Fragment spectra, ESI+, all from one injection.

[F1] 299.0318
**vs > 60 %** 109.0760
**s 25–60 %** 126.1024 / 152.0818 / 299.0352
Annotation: Small ions: 109.0760 C6H9N2+. Formula: undetermined. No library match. Elutes at 1.3 min.

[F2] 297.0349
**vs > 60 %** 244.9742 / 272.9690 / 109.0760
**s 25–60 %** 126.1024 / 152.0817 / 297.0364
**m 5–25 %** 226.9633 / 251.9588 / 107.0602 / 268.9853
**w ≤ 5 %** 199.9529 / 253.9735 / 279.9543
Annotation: Small ions: 107.0602 C6H7N2+. Formula: undetermined. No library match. Elutes at 1.3 min.

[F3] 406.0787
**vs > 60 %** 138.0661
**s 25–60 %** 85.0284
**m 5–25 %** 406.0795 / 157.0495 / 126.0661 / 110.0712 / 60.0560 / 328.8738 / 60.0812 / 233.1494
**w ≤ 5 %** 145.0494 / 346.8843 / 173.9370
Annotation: Small ions: 157.0495 C7H9O4+, 138.0661 C6H8N3O+, 126.0661 C5H8N3O+, 110.0712 C5H8N3+, 85.0284 C4H5O2+, 60.0812 C3H10N+. Often a marker: 85.0284 (the acylcarnitine marker); isomers are possible. Formula: undetermined. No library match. Elutes at 1.3 min.

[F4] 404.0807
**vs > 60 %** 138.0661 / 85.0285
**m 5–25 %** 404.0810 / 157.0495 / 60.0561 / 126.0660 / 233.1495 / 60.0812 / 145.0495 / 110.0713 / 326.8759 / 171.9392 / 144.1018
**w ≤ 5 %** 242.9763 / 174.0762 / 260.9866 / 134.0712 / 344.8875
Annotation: Small ions: 157.0495 C7H9O4+, 145.0495 C6H9O4+, 144.1018 C7H14NO2+, 138.0661 C6H8N3O+, 126.0660 C5H8N3O+, 110.0713 C5H8N3+, 85.0285 C4H5O2+, 60.0812 C3H10N+. Often a marker: 85.0285 (the acylcarnitine marker); isomers are possible. Formula: undetermined. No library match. Elutes at 1.3 min.

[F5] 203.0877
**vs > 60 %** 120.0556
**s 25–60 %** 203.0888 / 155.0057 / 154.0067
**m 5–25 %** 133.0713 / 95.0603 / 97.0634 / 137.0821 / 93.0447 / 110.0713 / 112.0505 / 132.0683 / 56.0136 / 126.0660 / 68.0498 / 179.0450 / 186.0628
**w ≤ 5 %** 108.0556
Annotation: Small ions: 137.0821 C6H9N4+. Formula: undetermined. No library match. Elutes at 1.3 min.

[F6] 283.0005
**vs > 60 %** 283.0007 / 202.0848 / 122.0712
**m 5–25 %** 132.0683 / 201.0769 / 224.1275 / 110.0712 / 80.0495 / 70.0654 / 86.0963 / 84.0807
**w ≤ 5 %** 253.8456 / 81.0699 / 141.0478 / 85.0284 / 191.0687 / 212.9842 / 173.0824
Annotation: Small ions: 81.0699 C6H9+, 80.0495 C5H6N+, 70.0654 C4H8N+. Formula: undetermined. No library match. Elutes at 1.3 min.

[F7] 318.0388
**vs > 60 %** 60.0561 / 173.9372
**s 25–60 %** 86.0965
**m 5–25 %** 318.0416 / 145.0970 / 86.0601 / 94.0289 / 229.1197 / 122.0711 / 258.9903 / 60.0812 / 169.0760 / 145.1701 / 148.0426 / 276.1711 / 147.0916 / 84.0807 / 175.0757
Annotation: Small ions: 122.0711 C6H8N3+, 94.0289 C5H4NO+, 86.0965 C5H12N+, 86.0601 C4H8NO+, 84.0807 C5H10N+, 60.0812 C3H10N+. Often a marker: 86.0965 (leucine or isoleucine immonium); isomers are possible. Formula: undetermined. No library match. Elutes at 1.3 min.

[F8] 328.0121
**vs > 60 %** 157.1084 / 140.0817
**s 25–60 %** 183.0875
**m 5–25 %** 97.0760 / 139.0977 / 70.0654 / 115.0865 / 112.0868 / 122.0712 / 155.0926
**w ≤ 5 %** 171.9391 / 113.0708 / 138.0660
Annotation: Small ions: 122.0712 C6H8N3+, 115.0865 C5H11N2O+, 112.0868 C5H10N3+, 97.0760 C5H9N2+, 70.0654 C4H8N+. Formula: undetermined. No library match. Elutes at 1.3 min.

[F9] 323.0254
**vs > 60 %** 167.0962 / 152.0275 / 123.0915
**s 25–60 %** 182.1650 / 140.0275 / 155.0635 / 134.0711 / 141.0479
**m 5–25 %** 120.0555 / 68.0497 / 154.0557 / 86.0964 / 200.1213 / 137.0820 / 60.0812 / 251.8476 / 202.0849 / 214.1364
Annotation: Small ions: 120.0555 C6H6N3+, 86.0964 C5H12N+, 68.0497 C4H6N+, 60.0812 C3H10N+. Often a marker: 86.0964 (leucine or isoleucine immonium); isomers are possible. Formula: undetermined. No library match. Elutes at 1.4 min.

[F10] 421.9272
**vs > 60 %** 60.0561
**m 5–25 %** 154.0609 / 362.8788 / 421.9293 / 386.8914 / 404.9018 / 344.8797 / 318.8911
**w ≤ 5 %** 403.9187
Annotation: Tentative composition C11H12Br2N5O3+. The selected precursor is its M+2 isotope peak. Elutes at 1.4 min.

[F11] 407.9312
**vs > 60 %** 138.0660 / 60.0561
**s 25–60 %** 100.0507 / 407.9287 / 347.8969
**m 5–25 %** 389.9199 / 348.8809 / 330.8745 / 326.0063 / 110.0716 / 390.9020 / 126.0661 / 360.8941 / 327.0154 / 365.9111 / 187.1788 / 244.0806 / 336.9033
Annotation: Precursor loses H2O to 389.9199. Small ions: 138.0660 C6H8N3O+, 126.0661 C5H8N3O+, 110.0716 C5H8N3+, 100.0507 C3H6N3O+. Candidate ion formulas, none certain: C11H11BrN3O5S2+ (60% of fragment height). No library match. Elutes at 1.4 min.

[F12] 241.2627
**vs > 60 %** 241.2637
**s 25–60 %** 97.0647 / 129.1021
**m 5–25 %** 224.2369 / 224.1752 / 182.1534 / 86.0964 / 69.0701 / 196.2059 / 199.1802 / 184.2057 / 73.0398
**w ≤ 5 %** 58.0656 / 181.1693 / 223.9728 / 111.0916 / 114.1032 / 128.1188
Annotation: Precursor loses NH3 to 224.2369, C2H7N to 196.2059. Small ions: 86.0964 C5H12N+, 69.0701 C5H9+, 58.0656 C3H8N+. Often a marker: 86.0964 (leucine or isoleucine immonium); isomers are possible. Formula: undetermined. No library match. Elutes at 1.4 min.

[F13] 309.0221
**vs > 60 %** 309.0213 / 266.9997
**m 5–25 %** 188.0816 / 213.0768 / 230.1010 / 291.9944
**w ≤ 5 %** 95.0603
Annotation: Reads as siloxane background ion. Elutes at 1.4 min.

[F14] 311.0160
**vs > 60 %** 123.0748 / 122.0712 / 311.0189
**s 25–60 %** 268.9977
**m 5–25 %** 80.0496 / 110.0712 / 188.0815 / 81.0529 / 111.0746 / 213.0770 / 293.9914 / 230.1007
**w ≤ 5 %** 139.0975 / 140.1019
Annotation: Small ions: 110.0712 C5H8N3+, 80.0496 C5H6N+. Formula: undetermined. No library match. Elutes at 1.5 min.

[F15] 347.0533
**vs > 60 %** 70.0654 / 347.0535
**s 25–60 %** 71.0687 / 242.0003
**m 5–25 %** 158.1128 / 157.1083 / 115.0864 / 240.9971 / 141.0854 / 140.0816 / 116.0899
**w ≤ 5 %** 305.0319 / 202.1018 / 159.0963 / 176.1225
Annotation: Small ions: 140.0816 C6H10N3O+, 115.0864 C5H11N2O+, 70.0654 C4H8N+. Often a marker: 70.0654 (proline immonium); isomers are possible. Formula: undetermined. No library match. Elutes at 1.6 min.

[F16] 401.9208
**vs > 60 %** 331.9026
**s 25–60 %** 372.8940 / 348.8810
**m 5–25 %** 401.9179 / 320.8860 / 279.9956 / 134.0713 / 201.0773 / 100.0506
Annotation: Small ions: 134.0713 C7H8N3+, 100.0506 C3H6N3O+. Formula: undetermined. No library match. Elutes at 1.6 min.

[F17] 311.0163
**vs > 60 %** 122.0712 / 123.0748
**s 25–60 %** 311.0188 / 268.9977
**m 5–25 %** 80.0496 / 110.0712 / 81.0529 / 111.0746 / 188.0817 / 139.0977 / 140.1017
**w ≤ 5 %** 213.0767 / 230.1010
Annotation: Small ions: 110.0712 C5H8N3+, 80.0496 C5H6N+. Formula: undetermined. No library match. Elutes at 1.8 min.

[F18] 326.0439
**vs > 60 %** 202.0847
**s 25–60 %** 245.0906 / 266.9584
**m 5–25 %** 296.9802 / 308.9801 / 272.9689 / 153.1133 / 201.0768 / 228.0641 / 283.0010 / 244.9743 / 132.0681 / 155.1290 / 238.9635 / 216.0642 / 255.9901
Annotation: Formula: undetermined. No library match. Elutes at 2.0 min.

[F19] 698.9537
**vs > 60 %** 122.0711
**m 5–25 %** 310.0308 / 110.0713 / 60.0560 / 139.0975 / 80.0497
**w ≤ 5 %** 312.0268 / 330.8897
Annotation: Small ions: 139.0975 C6H11N4+, 122.0711 C6H8N3+, 110.0713 C5H8N3+, 80.0497 C5H6N+. Formula: undetermined. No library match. Elutes at 2.0 min.

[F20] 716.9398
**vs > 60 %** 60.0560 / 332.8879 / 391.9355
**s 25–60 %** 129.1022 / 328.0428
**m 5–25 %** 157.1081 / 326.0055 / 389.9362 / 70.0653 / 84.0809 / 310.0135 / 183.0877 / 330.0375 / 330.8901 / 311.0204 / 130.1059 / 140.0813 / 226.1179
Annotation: Small ions: 157.1081 C6H13N4O+, 140.0813 C6H10N3O+, 129.1022 C6H13N2O+, 84.0809 C5H10N+, 70.0653 C4H8N+. Often a marker: 84.0809 (lysine or pipecolate immonium), 70.0653 (proline immonium); isomers are possible. Formula: undetermined. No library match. Elutes at 2.0 min.

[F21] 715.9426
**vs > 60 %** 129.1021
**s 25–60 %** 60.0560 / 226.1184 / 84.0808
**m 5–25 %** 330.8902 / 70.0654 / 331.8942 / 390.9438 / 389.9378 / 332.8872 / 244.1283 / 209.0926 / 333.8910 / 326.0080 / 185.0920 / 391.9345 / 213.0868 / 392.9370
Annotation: Small ions: 129.1021 C6H13N2O+, 84.0808 C5H10N+, 70.0654 C4H8N+. Often a marker: 84.0808 (lysine or pipecolate immonium), 70.0654 (proline immonium); isomers are possible. Formula: undetermined. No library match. Elutes at 2.0 min.

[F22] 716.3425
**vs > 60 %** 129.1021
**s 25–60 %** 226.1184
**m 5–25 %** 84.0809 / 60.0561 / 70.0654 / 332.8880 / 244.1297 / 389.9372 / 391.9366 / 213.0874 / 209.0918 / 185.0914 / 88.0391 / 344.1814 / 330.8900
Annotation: Small ions: 129.1021 C6H13N2O+, 88.0391 C3H6NO2+, 84.0809 C5H10N+, 70.0654 C4H8N+. Often a marker: 84.0809 (lysine or pipecolate immonium), 70.0654 (proline immonium); isomers are possible. Formula: undetermined. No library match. Elutes at 2.1 min.

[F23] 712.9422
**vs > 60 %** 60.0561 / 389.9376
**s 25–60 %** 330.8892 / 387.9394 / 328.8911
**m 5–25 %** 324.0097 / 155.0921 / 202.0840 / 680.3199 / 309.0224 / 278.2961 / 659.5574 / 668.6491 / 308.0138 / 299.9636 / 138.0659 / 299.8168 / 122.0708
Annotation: Small ions: 155.0921 C6H11N4O+, 138.0659 C6H8N3O+, 122.0708 C6H8N3+. Formula: undetermined. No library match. Elutes at 2.2 min.

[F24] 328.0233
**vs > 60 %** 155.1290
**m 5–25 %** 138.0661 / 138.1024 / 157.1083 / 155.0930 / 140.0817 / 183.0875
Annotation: Small ions: 138.0661 C6H8N3O+. Formula: undetermined. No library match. Elutes at 2.2 min.

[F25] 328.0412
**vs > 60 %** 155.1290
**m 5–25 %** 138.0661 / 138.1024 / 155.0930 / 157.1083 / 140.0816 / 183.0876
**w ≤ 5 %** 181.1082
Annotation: Small ions: 138.0661 C6H8N3O+. Formula: undetermined. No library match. Elutes at 2.3 min.

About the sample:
Source given for the study: environmental samples
Mass spectrometer: Q Exactive
Study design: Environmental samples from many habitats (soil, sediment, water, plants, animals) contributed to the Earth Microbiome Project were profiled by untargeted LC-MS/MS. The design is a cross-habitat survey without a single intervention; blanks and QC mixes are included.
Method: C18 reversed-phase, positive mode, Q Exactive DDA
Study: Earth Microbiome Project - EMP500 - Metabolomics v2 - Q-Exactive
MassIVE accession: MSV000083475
